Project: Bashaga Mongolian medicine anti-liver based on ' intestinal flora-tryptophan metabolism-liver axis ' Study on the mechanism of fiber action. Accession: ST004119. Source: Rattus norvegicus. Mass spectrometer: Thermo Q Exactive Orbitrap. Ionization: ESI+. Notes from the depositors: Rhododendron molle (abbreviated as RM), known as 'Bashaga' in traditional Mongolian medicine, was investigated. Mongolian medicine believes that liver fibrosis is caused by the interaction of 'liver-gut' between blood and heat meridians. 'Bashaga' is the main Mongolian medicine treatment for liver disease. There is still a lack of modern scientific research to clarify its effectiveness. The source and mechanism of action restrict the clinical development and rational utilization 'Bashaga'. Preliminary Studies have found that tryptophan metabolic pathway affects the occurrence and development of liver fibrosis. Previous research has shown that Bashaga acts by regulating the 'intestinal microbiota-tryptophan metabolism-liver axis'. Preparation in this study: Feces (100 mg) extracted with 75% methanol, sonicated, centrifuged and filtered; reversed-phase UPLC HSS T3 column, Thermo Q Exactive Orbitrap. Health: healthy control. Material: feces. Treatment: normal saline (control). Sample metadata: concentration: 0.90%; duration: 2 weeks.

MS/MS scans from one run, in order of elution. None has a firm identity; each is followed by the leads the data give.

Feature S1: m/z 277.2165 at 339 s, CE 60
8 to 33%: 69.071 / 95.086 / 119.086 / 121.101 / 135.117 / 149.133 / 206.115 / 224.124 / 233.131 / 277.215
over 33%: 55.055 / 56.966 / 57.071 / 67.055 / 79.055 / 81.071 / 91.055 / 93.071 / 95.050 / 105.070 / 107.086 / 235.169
Tentatively the lipid FA 18:3;O (C18H30O3, [M+H-H2O]+). Confidence 0.65.
Peaks: 277.215 C18H29O2+ (precursor); 149.133 C11H17+; 135.117 C10H15+; 121.101 C9H13+; 119.086 C9H11+; 107.086 C8H11+; 105.070 C8H9+; 95.086 C7H11+; 95.050 C6H7O+; 93.071 C7H9+; 91.055 C7H7+; 81.071 C6H9+; 79.055 C6H7+; 69.071 C5H9+; 67.055 C5H7+; 57.071 C4H9+; 55.055 C4H7+

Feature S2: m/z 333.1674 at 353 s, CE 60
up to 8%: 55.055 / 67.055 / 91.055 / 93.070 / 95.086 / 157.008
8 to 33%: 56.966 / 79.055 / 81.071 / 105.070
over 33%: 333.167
C17H26NaO5+; most likely C17H26O5 as [M+Na]+. No structure assigned. Another ion of the same compound would help confirm this. Confidence 0.83.
Peaks: 333.167 C17H26NaO5+ (precursor); 105.070 C8H9+; 95.086 C7H11+; 93.070 C7H9+; 91.055 C7H7+; 81.071 C6H9+; 79.055 C6H7+; 67.055 C5H7+; 55.055 C4H7+

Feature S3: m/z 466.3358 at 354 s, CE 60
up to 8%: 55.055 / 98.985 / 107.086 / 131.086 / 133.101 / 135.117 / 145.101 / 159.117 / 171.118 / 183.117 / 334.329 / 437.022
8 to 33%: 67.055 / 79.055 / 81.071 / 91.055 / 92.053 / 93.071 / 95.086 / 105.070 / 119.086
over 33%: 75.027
[M+H]+ of C27H47NO3S; a weak lead is CSCCNC(=O)CCC(C)C1CCC2C3CCC4CC(O)CCC4(C)C3CC(O)C12C or something close to it. Class: Steroids and steroid derivatives. Confidence 0.51.
Possible structures for C27H47NO3S [M+H]+ (probability): CSCCNC(=O)CCC(C)C1CCC2C3CCC4CC(O)CCC4(C)C3CC(O)C12C 34%; CSCCNC(=O)CCC(C)C1CCC2C3C(O)CC4CC(O)CCC4(C)C3CCC12C 7%; CSCCNC(=O)CCC(C)C1CCC2C3C(O)CC4CCCCC4(C)C3CC(O)C12C (in silico) 4%; other 55%
Peaks: 133.101 C10H13+; 131.086 C10H11+; 119.086 C9H11+; 107.086 C8H11+; 105.070 C8H9+; 95.086 C7H11+; 93.071 C7H9+; 92.053 C3H10NS+; 91.055 C7H7+; 81.071 C6H9+; 79.055 C6H7+; 75.027 C3H7S+; 67.055 C5H7+; 55.055 C4H7+

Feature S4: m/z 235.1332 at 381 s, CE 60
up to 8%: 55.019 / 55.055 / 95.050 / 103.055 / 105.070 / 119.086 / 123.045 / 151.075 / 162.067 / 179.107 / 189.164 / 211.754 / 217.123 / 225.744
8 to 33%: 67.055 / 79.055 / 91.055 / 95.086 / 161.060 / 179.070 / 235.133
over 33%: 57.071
C14H19O3+; most likely C14H18O3 as [M+H]+. No structure assigned. Confidence 0.72.
Peaks: 235.133 C14H19O3+ (precursor); 179.070 C10H11O3+ (loss of C4H8); 123.045 C7H7O2+; 119.086 C9H11+; 95.086 C7H11+; 91.055 C7H7+; 79.055 C6H7+; 67.055 C5H7+; 57.071 C4H9+

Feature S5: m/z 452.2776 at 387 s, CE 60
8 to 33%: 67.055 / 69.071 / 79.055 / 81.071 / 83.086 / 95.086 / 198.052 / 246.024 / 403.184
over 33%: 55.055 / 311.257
Ion formula C21H43NO7P+; adduct and structure open. Class: Glycerophospholipids. Confidence 1.00.
Peaks: 95.086 C7H11+; 83.086 C6H11+; 81.071 C6H9+; 79.055 C6H7+; 69.071 C5H9+; 67.055 C5H7+; 55.055 C4H7+

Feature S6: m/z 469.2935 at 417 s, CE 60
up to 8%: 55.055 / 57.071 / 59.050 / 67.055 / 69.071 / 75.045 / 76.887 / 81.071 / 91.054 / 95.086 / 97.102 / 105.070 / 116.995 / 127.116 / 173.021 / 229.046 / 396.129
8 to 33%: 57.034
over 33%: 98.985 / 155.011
No confident formula. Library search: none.

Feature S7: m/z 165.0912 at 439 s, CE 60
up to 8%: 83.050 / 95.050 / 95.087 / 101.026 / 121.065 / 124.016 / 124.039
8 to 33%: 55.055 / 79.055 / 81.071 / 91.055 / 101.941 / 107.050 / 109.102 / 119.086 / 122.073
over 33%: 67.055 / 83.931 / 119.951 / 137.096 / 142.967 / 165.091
Ion formula C10H13O2+; adduct and structure open. Confidence 0.99.
Possible structures for C10H12O2 [M+H]+ (probability): Duroquinone, CC1=C(C)C(=O)C(C)=C(C)C1=O 15%; CC1=C2CCC(C)C=C2OC1=O 3%; other 82%
Peaks: 165.091 C10H13O2+ (precursor); 137.096 C9H13O+ (loss of CO); 122.073 C8H10O+•; 121.065 C8H9O+ (loss of C2H4O); 119.086 C9H11+ (loss of CH2O2); 109.102 C8H13+ (loss of C2O2); 107.050 C7H7O+ (loss of C3H6O); 95.087 C7H11+ (loss of C3H2O2); 95.050 C6H7O+ (loss of C4H6O); 91.055 C7H7+ (loss of C3H6O2); 83.050 C5H7O+ (loss of C5H6O); 81.071 C6H9+ (loss of C4H4O2); 79.055 C6H7+ (loss of C4H6O2); 67.055 C5H7+ (loss of C5H6O2); 55.055 C4H7+

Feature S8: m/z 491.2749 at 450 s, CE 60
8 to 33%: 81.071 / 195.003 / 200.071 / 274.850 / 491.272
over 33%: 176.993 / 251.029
Probably LPG O-16:1, C22H45O8P, as [M+Na]+. Another ion of the same compound would help confirm this. Confidence 0.87.
Peaks: 491.272 C22H45NaO8P+ (precursor); 176.993 C3H7NaO5P+; 81.071 C6H9+
